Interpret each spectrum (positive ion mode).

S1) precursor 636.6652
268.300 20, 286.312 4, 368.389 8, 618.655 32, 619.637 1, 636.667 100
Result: Tentatively N-[(2S,3R)-3-hydroxyoctadecan-2-yl]tetracosanamide, CCCCCCCCCCCCCCCCCCCCCCCC(=O)NC(C)C(O)CCCCCCCCCCCCCCC or a related isomer (C42H85NO2, [M+H]+). Elutes at 9.2 min.
Possible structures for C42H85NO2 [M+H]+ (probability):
- N-[(2S,3R)-3-hydroxyoctadecan-2-yl]tetracosanamide, CCCCCCCCCCCCCCCCCCCCCCCC(=O)NC(C)C(O)CCCCCCCCCCCCCCC (53%)
- N-(1-hydroxyoctadecan-2-yl)tetracosanamide, CCCCCCCCCCCCCCCCCCCCCCCC(=O)NC(CO)CCCCCCCCCCCCCCCC (5%)
- not listed (42%)
Peak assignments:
- 268.300 C18H38N+
- 286.312 C18H40NO+
- 368.389 C24H50NO+
- 618.655 C42H84NO+ loss of H2O
- 619.637 C42H83O2+ loss of NH3
- 636.667 precursor

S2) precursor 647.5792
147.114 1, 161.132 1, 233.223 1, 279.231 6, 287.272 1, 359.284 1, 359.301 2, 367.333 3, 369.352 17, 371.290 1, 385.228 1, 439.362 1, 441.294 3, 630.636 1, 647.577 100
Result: Ion C45H75O2+, likely [M+H]+ of C45H74O2; structure open. A better scan would help confirm this. Elutes at 9.3 min.
Peak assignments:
- 161.132 C12H17+
- 279.231 C18H31O2+
- 369.352 C27H45+
- 647.577 precursor

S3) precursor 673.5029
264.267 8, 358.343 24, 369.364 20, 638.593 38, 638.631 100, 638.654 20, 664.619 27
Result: Reads as inorganic or metal-containing ion. A better scan would help confirm this. Elutes at 9.3 min.

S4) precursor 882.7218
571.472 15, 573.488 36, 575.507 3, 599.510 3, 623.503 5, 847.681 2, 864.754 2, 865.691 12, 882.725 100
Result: Ion C55H96NO7+, likely [M+NH4]+ of C55H92O7; structure open. Likely class: Glycerolipids. Elutes at 9.3 min.
Peak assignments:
- 571.472 C37H63O4+
- 573.488 C37H65O4+
- 575.507 C37H67O4+
- 623.503 C41H67O4+
- 847.681 C55H91O6+ loss of H2O + NH3
- 865.691 C55H93O7+ loss of NH3
- 882.725 precursor

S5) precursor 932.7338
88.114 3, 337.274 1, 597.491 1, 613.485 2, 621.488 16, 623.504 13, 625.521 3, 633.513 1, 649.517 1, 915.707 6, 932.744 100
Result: Tentative composition C59H98NO7+. Elutes at 9.3 min.
Peak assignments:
- 337.274 C21H37O3+
- 613.485 C39H65O5+
- 621.488 C41H65O4+
- 623.504 C41H67O4+
- 625.521 C41H69O4+
- 915.707 C59H95O7+ loss of NH3
- 932.744 precursor

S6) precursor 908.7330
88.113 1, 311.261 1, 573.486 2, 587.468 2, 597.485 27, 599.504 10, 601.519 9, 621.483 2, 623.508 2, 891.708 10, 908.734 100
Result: Composition C57H98NO7+; not identified further. Likely class: Glycerolipids. Elutes at 9.4 min.
Peak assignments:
- 573.486 C37H65O4+
- 587.468 C37H63O5+
- 599.504 C39H67O4+
- 601.519 C39H69O4+
- 623.508 C41H67O4+
- 891.708 C57H95O7+ loss of NH3
- 908.734 precursor

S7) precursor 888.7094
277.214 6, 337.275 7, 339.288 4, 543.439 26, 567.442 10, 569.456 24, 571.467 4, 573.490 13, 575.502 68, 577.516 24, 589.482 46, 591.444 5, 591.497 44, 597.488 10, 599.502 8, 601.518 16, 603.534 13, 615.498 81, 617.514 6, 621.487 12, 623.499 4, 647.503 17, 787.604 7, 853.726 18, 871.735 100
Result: Composition C57H94NO6+; not identified further. Likely class: Glycerolipids. Elutes at 9.4 min.
Peak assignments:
- 337.275 C21H37O3+
- 543.439 C35H59O4+
- 567.442 C37H59O4+
- 569.456 C37H61O4+
- 573.490 C37H65O4+
- 575.502 C37H67O4+
- 589.482 C37H65O5+
- 591.444 C39H59O4+
- 591.497 C37H67O5+
- 597.488 C39H65O4+
- 599.502 C39H67O4+
- 601.518 C39H69O4+
- 603.534 C39H71O4+
- 615.498 C39H67O5+
- 617.514 C39H69O5+
- 621.487 C41H65O4+
- 647.503 C43H67O4+

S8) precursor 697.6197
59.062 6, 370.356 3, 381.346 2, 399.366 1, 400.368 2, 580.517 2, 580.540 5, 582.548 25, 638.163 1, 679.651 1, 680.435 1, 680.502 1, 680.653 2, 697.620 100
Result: Reads as inorganic or metal-containing ion. A better scan would help confirm this. Elutes at 9.5 min.

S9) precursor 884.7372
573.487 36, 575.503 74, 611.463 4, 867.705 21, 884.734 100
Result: Tentative composition C55H98NO7+. Elutes at 9.5 min.
Peak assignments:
- 573.487 C37H65O4+
- 575.503 C37H67O4+
- 867.705 C55H95O7+ loss of NH3
- 884.734 precursor

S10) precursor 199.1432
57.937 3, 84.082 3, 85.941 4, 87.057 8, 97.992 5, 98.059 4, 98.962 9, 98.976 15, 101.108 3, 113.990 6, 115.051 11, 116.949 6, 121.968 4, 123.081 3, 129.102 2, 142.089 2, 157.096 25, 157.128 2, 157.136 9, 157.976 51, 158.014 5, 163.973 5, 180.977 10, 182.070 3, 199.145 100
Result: Precursor loses C3H6 to 157.096. By mass alone: 101.108 C5H13N2+. Elutes at 9.6 min.

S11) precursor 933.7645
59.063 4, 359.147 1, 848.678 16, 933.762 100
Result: Tentative composition C59H101N2O6+. Another ion of the same compound would help confirm this. Elutes at 9.7 min.
Peak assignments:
- 848.678 C54H90NO6+ loss of C5H11N
- 933.762 precursor

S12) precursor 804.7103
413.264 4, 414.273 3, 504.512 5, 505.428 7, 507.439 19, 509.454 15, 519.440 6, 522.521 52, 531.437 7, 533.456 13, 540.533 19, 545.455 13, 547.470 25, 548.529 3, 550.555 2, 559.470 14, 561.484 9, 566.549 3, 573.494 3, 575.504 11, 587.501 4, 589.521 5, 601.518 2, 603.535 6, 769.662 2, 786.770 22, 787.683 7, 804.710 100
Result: Composition C50H94NO6+; not identified further. Elutes at 9.8 min.

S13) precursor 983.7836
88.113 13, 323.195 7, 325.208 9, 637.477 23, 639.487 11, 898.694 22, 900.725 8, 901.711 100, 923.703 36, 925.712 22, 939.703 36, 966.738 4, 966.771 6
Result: Tentative composition C63H103N2O6+. Another ion of the same compound would help confirm this. Elutes at 9.8 min.
Peak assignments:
- 88.113 C5H14N+
- 637.477 C43H61N2O2+
- 898.694 C58H92NO6+ loss of C5H11N
- 900.725 C62H94NO3+ loss of CH9NO3
- 901.711 C62H93O4+ loss of CH10N2O2
- 923.703 C60H93NO6+•
- 925.712 C60H95NO6+•

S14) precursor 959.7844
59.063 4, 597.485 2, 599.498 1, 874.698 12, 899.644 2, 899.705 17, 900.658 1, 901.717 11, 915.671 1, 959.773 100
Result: Tentative composition C61H103N2O6+. Another ion of the same compound would help confirm this. Elutes at 9.8 min.
Peak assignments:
- 597.485 C34H65N2O6+
- 599.498 C34H67N2O6+
- 899.705 C58H93NO6+•
- 901.717 C58H95NO6+•
- 959.773 precursor

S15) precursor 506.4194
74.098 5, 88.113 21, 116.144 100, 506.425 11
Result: Candidate ion formulas, none certain: C31H56NO4+, score 0.38. By mass alone: 116.144 C7H18N+, 88.113 C5H14N+. Elutes at 9.8 min.

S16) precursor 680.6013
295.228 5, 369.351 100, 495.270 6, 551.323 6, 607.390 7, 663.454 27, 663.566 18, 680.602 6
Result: Tentatively CCCc1oc(CCCCCCCCC(=O)OC2CCC3(C)C(=CCC4C3CCC3(C)C(C(C)CCCC(C)C)CCC43)C2)c(C)c1C or a related isomer (C45H74O3, [M+NH4]+). Likely class: Steroids and steroid derivatives. Elutes at 10.0 min.
Peak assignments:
- 295.228 C18H31O3+
- 369.351 C27H45+
- 680.602 precursor

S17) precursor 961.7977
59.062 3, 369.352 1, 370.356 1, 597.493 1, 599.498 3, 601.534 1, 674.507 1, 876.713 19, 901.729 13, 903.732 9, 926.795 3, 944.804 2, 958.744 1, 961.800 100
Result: Tentative composition C61H105N2O6+. Another ion of the same compound would help confirm this. Elutes at 10.0 min.

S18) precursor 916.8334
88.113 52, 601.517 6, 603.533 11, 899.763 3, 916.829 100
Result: Composition C58H110NO6+; not identified further. A better scan would help confirm this. Elutes at 10.1 min.

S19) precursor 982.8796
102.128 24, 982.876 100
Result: Tentative composition C63H116NO6+. A better scan would help confirm this. Elutes at 10.3 min.

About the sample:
Source: Homo sapiens
Sample metadata: clinical group: healthy control; material: plasma; treatment: rest; method: reversed-phase LC-MS, positive mode, QTOF
Data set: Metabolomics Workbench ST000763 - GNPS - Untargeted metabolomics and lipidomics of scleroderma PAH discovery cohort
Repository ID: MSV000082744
